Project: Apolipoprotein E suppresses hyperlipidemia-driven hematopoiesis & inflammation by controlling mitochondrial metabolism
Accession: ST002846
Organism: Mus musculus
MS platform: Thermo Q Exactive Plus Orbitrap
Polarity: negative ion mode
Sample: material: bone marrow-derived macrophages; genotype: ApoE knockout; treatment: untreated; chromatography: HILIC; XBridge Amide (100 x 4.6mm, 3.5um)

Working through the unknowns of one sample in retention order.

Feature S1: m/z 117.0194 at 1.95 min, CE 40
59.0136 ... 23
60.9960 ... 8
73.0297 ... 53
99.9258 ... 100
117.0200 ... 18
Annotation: Ion formula C4H5O4-; adduct and structure open. The spectrum may be mixed.

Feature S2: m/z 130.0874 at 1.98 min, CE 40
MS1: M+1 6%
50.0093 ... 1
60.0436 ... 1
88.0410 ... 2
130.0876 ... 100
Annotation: Ion formula C6H12NO2-; adduct and structure open.

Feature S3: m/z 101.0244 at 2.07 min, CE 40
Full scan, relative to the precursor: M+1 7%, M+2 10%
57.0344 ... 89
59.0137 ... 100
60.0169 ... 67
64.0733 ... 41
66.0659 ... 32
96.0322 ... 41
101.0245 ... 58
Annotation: Ion formula C4H5O3-; adduct and structure open. A better scan would help confirm this.
Assigned peaks: m/z 57.0344 C3H5O- (CO2 lost); m/z 59.0137 C2H3O2- (C2H2O lost); m/z 101.0245 C4H5O3- (precursor)

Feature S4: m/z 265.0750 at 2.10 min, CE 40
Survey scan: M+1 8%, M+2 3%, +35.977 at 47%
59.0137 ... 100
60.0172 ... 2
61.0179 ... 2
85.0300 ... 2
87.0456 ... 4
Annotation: Ranked ion formulas (unconfirmed): C10H17O6S-, score 0.81. Top candidate: [M-H]- of C10H18O6S. By mass alone: 59.0137 C2H3O2-.

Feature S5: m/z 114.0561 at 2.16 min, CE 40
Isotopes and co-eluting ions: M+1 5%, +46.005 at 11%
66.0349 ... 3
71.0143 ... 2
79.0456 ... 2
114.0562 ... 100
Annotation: C5H8NO2-; most likely C5H9NO2 as [M-H]-. No structure assigned.
Assigned peaks: m/z 66.0349 C4H4N- (CH4O2 lost); m/z 71.0143 C3H3O2- (C2H5N lost); m/z 114.0562 C5H8NO2- (precursor)

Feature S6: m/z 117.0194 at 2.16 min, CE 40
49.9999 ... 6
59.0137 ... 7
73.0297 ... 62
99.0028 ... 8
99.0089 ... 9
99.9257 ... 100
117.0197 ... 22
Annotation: Ion formula C4H5O4-; adduct and structure open. The spectrum may be mixed.

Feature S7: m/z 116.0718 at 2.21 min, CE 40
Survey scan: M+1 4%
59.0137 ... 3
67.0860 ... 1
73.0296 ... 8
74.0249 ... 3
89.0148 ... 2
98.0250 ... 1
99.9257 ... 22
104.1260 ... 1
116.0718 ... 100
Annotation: Ion formula C5H10NO2-; adduct and structure open.

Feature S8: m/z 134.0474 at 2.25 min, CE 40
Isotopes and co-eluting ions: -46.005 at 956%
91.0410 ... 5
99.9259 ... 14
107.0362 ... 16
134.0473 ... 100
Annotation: Ion formula C5H4N5-; adduct and structure open.
